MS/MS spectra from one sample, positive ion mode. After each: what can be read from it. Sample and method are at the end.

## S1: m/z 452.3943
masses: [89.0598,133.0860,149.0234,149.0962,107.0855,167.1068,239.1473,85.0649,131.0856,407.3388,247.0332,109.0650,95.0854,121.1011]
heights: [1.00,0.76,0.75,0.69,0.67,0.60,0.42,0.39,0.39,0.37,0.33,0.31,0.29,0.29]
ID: Best ion formula, uncertain: C24H54NO6+. Estimated probability 0.74. Eluted at 660 s.
Assigned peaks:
- m/z 85.0649 C5H9O+
- m/z 95.0854 C7H11+
- m/z 107.0855 C8H11+
- m/z 109.0650 C7H9O+
- m/z 121.1011 C9H13+
- m/z 131.0856 C10H11+
- m/z 149.0962 C10H13O+
- m/z 167.1068 C10H15O2+

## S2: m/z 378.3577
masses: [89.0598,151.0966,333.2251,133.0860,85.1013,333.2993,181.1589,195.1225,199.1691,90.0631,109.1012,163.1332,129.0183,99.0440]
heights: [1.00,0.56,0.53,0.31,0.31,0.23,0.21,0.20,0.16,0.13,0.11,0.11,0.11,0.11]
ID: Tentatively 2-[2-(2-pentadecoxyethoxy)ethoxy]ethanol, CCCCCCCCCCCCCCCOCCOCCOCCO or a related isomer (C21H44O4, [M+NH4]+). Estimated probability 0.51. Eluted at 659 s.
Candidates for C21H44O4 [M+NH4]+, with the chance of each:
- 2-[2-(2-pentadecoxyethoxy)ethoxy]ethanol, CCCCCCCCCCCCCCCOCCOCCOCCO, p=0.23
- something else, p=0.77
Assigned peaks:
- m/z 85.1013 C6H13+
- m/z 99.0440 C5H7O2+
- m/z 109.1012 C8H13+
- m/z 151.0966 C6H15O4+
- m/z 163.1332 C8H19O3+
- m/z 181.1589 C12H21O+ (C9H27NO3 lost)
- m/z 199.1691 C12H23O2+ (C9H25NO2 lost)
- m/z 333.2993 C19H41O4+ (C2H7N lost)

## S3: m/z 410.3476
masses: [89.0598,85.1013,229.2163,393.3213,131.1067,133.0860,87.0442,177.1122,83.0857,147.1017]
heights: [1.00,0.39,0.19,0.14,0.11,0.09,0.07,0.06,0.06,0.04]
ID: Tentatively 2-[2-[2-[2-(2-undecoxyethoxy)ethoxy]ethoxy]ethoxy]ethanol, CCCCCCCCCCCOCCOCCOCCOCCOCCO or a related isomer (C21H44O6, [M+NH4]+). Estimated probability 0.51. Eluted at 638 s.
Assigned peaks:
- m/z 83.0857 C6H11+
- m/z 85.1013 C6H13+
- m/z 87.0442 C4H7O2+
- m/z 131.1067 C7H15O2+
- m/z 147.1017 C7H15O3+
- m/z 393.3213 C21H45O6+ (NH3 lost)

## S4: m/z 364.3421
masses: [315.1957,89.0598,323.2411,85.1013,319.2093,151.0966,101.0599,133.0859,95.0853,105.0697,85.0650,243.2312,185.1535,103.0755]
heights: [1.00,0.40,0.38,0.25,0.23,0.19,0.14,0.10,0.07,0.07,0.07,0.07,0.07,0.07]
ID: Best ion formula, uncertain: C20H46NO4+. A better scan would help confirm this. Eluted at 658 s.

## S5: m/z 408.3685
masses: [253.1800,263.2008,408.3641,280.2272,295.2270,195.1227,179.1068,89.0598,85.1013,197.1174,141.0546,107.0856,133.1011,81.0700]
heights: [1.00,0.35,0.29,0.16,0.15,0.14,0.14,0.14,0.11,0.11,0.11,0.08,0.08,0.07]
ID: Best ion formula, uncertain: C22H50NO5+. A better scan would help confirm this. Some main peaks are unassigned, so the spectrum may be mixed. Eluted at 657 s.

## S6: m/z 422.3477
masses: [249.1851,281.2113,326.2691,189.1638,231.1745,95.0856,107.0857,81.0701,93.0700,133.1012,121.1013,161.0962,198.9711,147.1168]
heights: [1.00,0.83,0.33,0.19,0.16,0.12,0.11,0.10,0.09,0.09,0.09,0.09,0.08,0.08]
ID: Best ion formula, uncertain: C22H48NO6+. A better scan would help confirm this. Some main peaks are unassigned, so the spectrum may be mixed. Eluted at 648 s.

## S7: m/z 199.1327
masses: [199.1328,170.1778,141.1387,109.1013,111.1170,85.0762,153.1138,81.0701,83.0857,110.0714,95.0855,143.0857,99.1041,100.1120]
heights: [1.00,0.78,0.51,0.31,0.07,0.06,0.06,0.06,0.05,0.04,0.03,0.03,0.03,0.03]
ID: Best ion formula, uncertain: C11H19O3+. Eluted at 664 s.

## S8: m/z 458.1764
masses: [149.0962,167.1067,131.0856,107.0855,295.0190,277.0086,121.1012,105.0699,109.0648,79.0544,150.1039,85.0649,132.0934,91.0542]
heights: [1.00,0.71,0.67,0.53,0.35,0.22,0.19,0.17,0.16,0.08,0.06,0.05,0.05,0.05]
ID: Fragments with one fitting formula: 167.1067 C10H15O2+, 149.0962 C10H13O+, 131.0856 C10H11+, 121.1012 C9H13+, 109.0648 C7H9O+, 107.0855 C8H11+, 105.0699 C8H9+, 85.0649 C5H9O+, 79.0544 C6H7+. Formula candidates: C28H25FNO4+ (82% of fragment height). Eluted at 663 s.

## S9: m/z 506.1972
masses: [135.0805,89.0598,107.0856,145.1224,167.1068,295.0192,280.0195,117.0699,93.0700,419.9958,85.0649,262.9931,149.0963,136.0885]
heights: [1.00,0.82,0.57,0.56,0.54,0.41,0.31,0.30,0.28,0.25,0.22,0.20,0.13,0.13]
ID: Fragments with one fitting formula: 167.1068 C10H15O2+, 149.0963 C10H13O+, 145.1224 C8H17O2+, 135.0805 C9H11O+, 117.0699 C9H9+, 107.0856 C8H11+, 93.0700 C7H9+, 89.0598 C4H9O2+, 85.0649 C5H9O+. Often a marker: 89.0598 (polyethylene glycol unit); isomers are possible. Eluted at 644 s.

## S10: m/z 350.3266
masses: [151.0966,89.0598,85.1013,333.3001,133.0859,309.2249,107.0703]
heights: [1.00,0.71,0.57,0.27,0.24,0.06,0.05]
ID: Tentatively 2-[2-(2-tridecoxyethoxy)ethoxy]ethanol, CCCCCCCCCCCCCOCCOCCOCCO or a related isomer (C19H40O4, [M+NH4]+). Class: Organooxygen compounds. Estimated probability 0.57. Eluted at 656 s.
Candidates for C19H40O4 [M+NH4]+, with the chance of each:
- 2-[2-(2-tridecoxyethoxy)ethoxy]ethanol, CCCCCCCCCCCCCOCCOCCOCCO, p=0.57
- something else, p=0.43
Assigned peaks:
- m/z 85.1013 C6H13+
- m/z 107.0703 C4H11O3+
- m/z 151.0966 C6H15O4+ (C13H29N lost)
- m/z 333.3001 C19H41O4+ (NH3 lost)

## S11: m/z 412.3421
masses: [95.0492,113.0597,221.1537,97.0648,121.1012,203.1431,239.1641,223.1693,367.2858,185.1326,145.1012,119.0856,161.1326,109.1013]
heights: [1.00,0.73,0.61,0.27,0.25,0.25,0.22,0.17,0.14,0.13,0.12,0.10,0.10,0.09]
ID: C24H46NO4+; most likely C24H42O4 as [M+NH4]+. No structure assigned. Estimated probability 0.88. Eluted at 654 s.
Assigned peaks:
- m/z 95.0492 C6H7O+
- m/z 97.0648 C6H9O+
- m/z 109.1013 C8H13+
- m/z 113.0597 C6H9O2+
- m/z 119.0856 C9H11+
- m/z 121.1012 C9H13+
- m/z 145.1012 C11H13+
- m/z 161.1326 C12H17+
- m/z 185.1326 C14H17+
- m/z 203.1431 C14H19O+
- m/z 221.1537 C14H21O2+ (C10H25NO2 lost)
- m/z 223.1693 C14H23O2+ (C10H23NO2 lost)
- m/z 239.1641 C14H23O3+ (C10H23NO lost)

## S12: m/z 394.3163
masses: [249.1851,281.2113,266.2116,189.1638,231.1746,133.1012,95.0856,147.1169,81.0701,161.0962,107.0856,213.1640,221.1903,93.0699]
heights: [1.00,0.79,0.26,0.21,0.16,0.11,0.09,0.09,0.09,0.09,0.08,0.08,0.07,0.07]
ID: Composition C20H44NO6+; not identified further. A better scan would help confirm this. Some main peaks are unassigned, so the spectrum may be mixed. Eluted at 649 s.

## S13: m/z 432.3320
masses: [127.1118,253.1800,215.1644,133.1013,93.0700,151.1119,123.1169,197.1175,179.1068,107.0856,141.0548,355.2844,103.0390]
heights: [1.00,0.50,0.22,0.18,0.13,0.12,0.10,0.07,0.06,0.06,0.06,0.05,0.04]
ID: Best ion formula, uncertain: C23H46NO6+. Eluted at 661 s.
Assigned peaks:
- m/z 93.0700 C7H9+
- m/z 103.0390 C4H7O3+
- m/z 107.0856 C8H11+
- m/z 123.1169 C9H15+
- m/z 127.1118 C8H15O+
- m/z 133.1013 C10H13+
- m/z 141.0548 C7H9O3+
- m/z 151.1119 C10H15O+
- m/z 179.1068 C11H15O2+
- m/z 197.1175 C11H17O3+
- m/z 215.1644 C12H23O3+
- m/z 355.2844 C21H39O4+ (C2H7NO2 lost)

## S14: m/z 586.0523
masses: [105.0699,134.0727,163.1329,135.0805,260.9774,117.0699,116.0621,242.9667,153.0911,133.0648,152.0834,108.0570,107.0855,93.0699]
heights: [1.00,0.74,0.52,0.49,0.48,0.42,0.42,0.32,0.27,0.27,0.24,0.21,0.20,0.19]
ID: Fragments with one fitting formula: 163.1329 C8H19O3+, 153.0911 C9H13O2+, 135.0805 C9H11O+, 117.0699 C9H9+, 107.0855 C8H11+, 105.0699 C8H9+, 93.0699 C7H9+. Eluted at 647 s.

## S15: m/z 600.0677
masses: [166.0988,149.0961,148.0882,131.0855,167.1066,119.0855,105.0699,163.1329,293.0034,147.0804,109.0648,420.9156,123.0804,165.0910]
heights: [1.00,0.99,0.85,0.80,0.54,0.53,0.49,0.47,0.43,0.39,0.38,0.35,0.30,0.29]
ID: Fragments with one fitting formula: 163.1329 C8H19O3+, 149.0961 C10H13O+, 131.0855 C10H11+, 123.0804 C8H11O+, 119.0855 C9H11+, 109.0648 C7H9O+, 105.0699 C8H9+. Eluted at 649 s.

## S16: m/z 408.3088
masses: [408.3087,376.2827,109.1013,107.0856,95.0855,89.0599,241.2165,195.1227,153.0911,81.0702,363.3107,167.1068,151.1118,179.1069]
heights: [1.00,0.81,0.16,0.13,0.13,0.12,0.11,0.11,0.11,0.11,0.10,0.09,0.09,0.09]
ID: Best ion formula, uncertain: C22H43NNaO4+. Another ion of the same compound would help confirm this. Estimated probability 0.78. Eluted at 642 s.
Assigned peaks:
- m/z 81.0702 C6H9+
- m/z 95.0855 C7H11+
- m/z 107.0856 C8H11+
- m/z 109.1013 C8H13+
- m/z 151.1118 C10H15O+
- m/z 153.0911 C9H13O2+
- m/z 167.1068 C10H15O2+
- m/z 179.1069 C11H15O2+
- m/z 241.2165 C15H29O2+ (C7H14NNaO2 lost)
- m/z 376.2827 C21H39NNaO3+ (CH4O lost)
- m/z 408.3087 precursor

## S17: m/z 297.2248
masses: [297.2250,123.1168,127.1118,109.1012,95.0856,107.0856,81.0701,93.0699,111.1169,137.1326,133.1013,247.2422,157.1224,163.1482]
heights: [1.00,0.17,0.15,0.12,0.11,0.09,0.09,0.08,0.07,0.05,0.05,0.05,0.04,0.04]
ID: Best ion formula, uncertain: C18H33OS+. Estimated probability 0.64. Eluted at 645 s.
Assigned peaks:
- m/z 81.0701 C6H9+
- m/z 93.0699 C7H9+
- m/z 95.0856 C7H11+
- m/z 107.0856 C8H11+ (C10H22OS lost)
- m/z 109.1012 C8H13+ (C10H20OS lost)
- m/z 111.1169 C8H15+ (C10H18OS lost)
- m/z 123.1168 C9H15+ (C9H18OS lost)
- m/z 127.1118 C8H15O+ (C10H18S lost)
- m/z 133.1013 C10H13+ (C8H20OS lost)
- m/z 137.1326 C10H17+ (C8H16OS lost)
- m/z 163.1482 C12H19+ (C6H14OS lost)
- m/z 247.2422 C18H31+ (H2OS lost)
- m/z 297.2250 precursor

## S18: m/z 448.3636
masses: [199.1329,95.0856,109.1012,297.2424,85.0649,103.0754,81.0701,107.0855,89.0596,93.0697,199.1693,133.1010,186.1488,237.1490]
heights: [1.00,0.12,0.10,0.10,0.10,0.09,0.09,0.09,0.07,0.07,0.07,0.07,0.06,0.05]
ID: C24H50NO6+; most likely C24H46O6 as [M+NH4]+. No structure assigned. A better scan would help confirm this. Estimated probability 0.91. Eluted at 663 s.
Assigned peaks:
- m/z 81.0701 C6H9+
- m/z 85.0649 C5H9O+
- m/z 93.0697 C7H9+
- m/z 95.0856 C7H11+
- m/z 103.0754 C5H11O2+
- m/z 107.0855 C8H11+
- m/z 109.1012 C8H13+
- m/z 133.1010 C10H13+
- m/z 186.1488 C10H20NO2+
- m/z 199.1329 C11H19O3+
- m/z 199.1693 C12H23O2+
- m/z 237.1490 C14H21O3+

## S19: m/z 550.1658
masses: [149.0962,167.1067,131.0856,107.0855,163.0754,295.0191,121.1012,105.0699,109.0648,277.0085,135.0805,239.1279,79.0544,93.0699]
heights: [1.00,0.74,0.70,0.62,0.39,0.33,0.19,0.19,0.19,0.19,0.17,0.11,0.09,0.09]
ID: Fragments with one fitting formula: 167.1067 C10H15O2+, 149.0962 C10H13O+, 135.0805 C9H11O+, 131.0856 C10H11+, 121.1012 C9H13+, 109.0648 C7H9O+, 107.0855 C8H11+, 105.0699 C8H9+, 93.0699 C7H9+, 79.0544 C6H7+. Eluted at 638 s.

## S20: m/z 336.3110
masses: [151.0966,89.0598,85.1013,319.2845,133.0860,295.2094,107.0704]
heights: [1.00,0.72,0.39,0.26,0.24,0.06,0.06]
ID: Likely Triethylene Glycol Monododecyl Ether, CCCCCCCCCCCCOCCOCCOCCO or a close isomer (C18H38O4, [M+NH4]+). Class: Organooxygen compounds. Estimated probability 0.72. Eluted at 643 s.
Candidates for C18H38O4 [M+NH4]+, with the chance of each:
- Triethylene Glycol Monododecyl Ether, CCCCCCCCCCCCOCCOCCOCCO, p=0.72
- 2-[2-[2-(10-methylundecoxy)ethoxy]ethoxy]ethanol, CC(C)CCCCCCCCCOCCOCCOCCO, p=0.06
- 2-[2-[2-(3-methylundecoxy)ethoxy]ethoxy]ethanol, CCCCCCCCC(C)CCOCCOCCOCCO, p=0.05
- 2-[2-[2-(9-methylundecoxy)ethoxy]ethoxy]ethanol, CCC(C)CCCCCCCCOCCOCCOCCO, p=0.04
- 2-[2-[2-(5-methylundecoxy)ethoxy]ethoxy]ethanol, CCCCCCC(C)CCCCOCCOCCOCCO, p=0.03
- something else, p=0.10
Assigned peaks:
- m/z 85.1013 C6H13+
- m/z 107.0704 C4H11O3+
- m/z 151.0966 C6H15O4+ (C12H27N lost)
- m/z 319.2845 C18H39O4+ (NH3 lost)

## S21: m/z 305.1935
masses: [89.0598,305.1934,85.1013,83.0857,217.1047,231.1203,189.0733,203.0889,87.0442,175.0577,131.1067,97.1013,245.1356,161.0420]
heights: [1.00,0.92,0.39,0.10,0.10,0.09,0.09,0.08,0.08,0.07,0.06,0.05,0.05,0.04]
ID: Best ion formula, uncertain: C19H29OS+. A better scan would help confirm this. Eluted at 641 s.

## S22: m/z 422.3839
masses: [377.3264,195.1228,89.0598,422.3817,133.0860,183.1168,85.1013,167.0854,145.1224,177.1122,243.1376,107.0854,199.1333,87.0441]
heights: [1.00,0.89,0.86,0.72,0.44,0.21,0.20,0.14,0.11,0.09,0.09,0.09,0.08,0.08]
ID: Precursor loses C2H7N to 377.3264. Fragments with one fitting formula: 145.1224 C8H17O2+, 133.0860 C6H13O3+, 107.0854 C8H11+, 89.0598 C4H9O2+, 87.0441 C4H7O2+, 85.1013 C6H13+. Often a marker: 133.0860 (polyethylene glycol unit), 89.0598 (polyethylene glycol unit); isomers are possible. Eluted at 659 s.

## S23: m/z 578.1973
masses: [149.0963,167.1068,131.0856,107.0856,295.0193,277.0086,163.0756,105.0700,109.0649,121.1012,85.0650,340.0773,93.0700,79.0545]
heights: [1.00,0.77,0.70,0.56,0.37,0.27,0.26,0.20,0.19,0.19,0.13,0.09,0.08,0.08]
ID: Fragments with one fitting formula: 167.1068 C10H15O2+, 149.0963 C10H13O+, 131.0856 C10H11+, 121.1012 C9H13+, 109.0649 C7H9O+, 107.0856 C8H11+, 105.0700 C8H9+, 93.0700 C7H9+, 85.0650 C5H9O+, 79.0545 C6H7+. Formula candidates: C22H38NNaO13P+ (100% of fragment height). Eluted at 650 s.

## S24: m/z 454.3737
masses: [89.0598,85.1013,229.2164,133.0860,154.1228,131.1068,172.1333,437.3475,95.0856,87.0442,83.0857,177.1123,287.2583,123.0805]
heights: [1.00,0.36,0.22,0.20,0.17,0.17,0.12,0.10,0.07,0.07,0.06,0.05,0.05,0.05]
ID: Tentatively CCCCCCCCCCCOCCOCCOCCOCCOCCOCCO or a related isomer (C23H48O7, [M+NH4]+). Class: Organooxygen compounds. Estimated probability 0.51. Eluted at 638 s.
Assigned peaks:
- m/z 83.0857 C6H11+
- m/z 85.1013 C6H13+
- m/z 87.0442 C4H7O2+
- m/z 89.0598 C4H9O2+
- m/z 95.0856 C7H11+
- m/z 123.0805 C8H11O+
- m/z 131.1068 C7H15O2+
- m/z 133.0860 C6H13O3+
- m/z 154.1228 C9H16NO+
- m/z 172.1333 C9H18NO2+
- m/z 177.1123 C8H17O4+
- m/z 229.2164 C14H29O2+
- m/z 437.3475 C23H49O7+ (NH3 lost)

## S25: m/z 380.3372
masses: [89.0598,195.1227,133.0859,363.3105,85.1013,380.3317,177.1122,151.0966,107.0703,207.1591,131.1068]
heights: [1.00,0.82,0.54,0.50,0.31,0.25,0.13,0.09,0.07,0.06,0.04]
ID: Likely 3,6,9,12-Tetraoxatetracosan-1-ol, CCCCCCCCCCCCOCCOCCOCCOCCO or a close isomer (C20H42O5, [M+NH4]+). Class: Organooxygen compounds. Estimated probability 0.83. Eluted at 648 s.
Candidates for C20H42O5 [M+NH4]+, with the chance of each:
- 3,6,9,12-Tetraoxatetracosan-1-ol, CCCCCCCCCCCCOCCOCCOCCOCCO, p=0.83
- 2-[2-[2-[2-(3-methylundecoxy)ethoxy]ethoxy]ethoxy]ethanol, CCCCCCCCC(C)CCOCCOCCOCCOCCO, p=0.06
- something else, p=0.11
Assigned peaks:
- m/z 85.1013 C6H13+
- m/z 107.0703 C4H11O3+
- m/z 131.1068 C7H15O2+
- m/z 151.0966 C6H15O4+
- m/z 195.1227 C8H19O5+ (C12H27N lost)
- m/z 207.1591 C10H23O4+ (C10H23NO lost)
- m/z 363.3105 C20H43O5+ (NH3 lost)

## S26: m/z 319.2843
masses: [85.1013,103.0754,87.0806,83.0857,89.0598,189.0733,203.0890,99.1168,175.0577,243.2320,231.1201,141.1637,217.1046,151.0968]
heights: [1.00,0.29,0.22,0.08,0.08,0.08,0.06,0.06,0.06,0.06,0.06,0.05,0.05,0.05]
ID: Tentatively Triethylene Glycol Monododecyl Ether, CCCCCCCCCCCCOCCOCCOCCO or a related isomer (C18H38O4, [M+H]+). Class: Organooxygen compounds. Estimated probability 0.57. Eluted at 657 s.
Assigned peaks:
- m/z 83.0857 C6H11+
- m/z 85.1013 C6H13+
- m/z 87.0806 C5H11O+
- m/z 99.1168 C7H15+
- m/z 103.0754 C5H11O2+
- m/z 141.1637 C10H21+ (C8H18O4 lost)
- m/z 151.0968 C6H15O4+ (C12H24 lost)
- m/z 243.2320 C15H31O2+ (C3H8O2 lost)

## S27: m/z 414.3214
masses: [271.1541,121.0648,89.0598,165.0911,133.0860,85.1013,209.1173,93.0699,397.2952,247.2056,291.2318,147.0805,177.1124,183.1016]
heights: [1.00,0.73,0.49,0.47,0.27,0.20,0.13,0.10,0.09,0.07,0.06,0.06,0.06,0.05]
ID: C23H44NO5+; most likely C23H40O5 as [M+NH4]+. No structure assigned. Estimated probability 1.00. Eluted at 648 s.
Candidates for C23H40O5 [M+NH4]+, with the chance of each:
- CCCCCCC(C)(C)c1ccc(OCCOCCOCCOCCO)cc1, p=0.30
- something else, p=0.70
Assigned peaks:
- m/z 85.1013 C6H13+
- m/z 93.0699 C7H9+
- m/z 121.0648 C8H9O+
- m/z 147.0805 C10H11O+
- m/z 165.0911 C10H13O2+
- m/z 183.1016 C10H15O3+
- m/z 209.1173 C12H17O3+
- m/z 271.1541 C14H23O5+ (C9H21N lost)
- m/z 397.2952 C23H41O5+ (NH3 lost)

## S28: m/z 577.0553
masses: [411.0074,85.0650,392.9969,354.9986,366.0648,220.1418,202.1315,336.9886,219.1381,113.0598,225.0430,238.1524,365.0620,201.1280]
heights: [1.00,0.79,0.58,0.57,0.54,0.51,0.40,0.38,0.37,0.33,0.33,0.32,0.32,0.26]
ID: Fragments with one fitting formula: 113.0598 C6H9O2+, 85.0650 C5H9O+. Eluted at 644 s.

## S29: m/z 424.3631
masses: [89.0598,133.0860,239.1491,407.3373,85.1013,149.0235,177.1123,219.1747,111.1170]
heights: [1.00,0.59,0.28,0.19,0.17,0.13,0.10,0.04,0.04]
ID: Likely Laureth-5, CCCCCCCCCCCCOCCOCCOCCOCCOCCO or a close isomer (C22H46O6, [M+NH4]+). Estimated probability 0.80. Eluted at 660 s.
Candidates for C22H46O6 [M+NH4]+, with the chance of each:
- Laureth-5, CCCCCCCCCCCCOCCOCCOCCOCCOCCO, p=0.80
- something else, p=0.20
Assigned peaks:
- m/z 85.1013 C6H13+
- m/z 111.1170 C8H15+
- m/z 219.1747 C15H23O+
- m/z 239.1491 C10H23O6+ (C12H27N lost)
- m/z 407.3373 C22H47O6+ (NH3 lost)

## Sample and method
Source given for the study: environmental samples
MS platform: Q Exactive
Study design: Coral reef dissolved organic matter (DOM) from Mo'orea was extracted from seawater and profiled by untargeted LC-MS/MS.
Method: Q Exactive LC-MS/MS, PPL extract
Setting: coral reef, Mo'orea
Material: seawater DOM (PPL extract)
Data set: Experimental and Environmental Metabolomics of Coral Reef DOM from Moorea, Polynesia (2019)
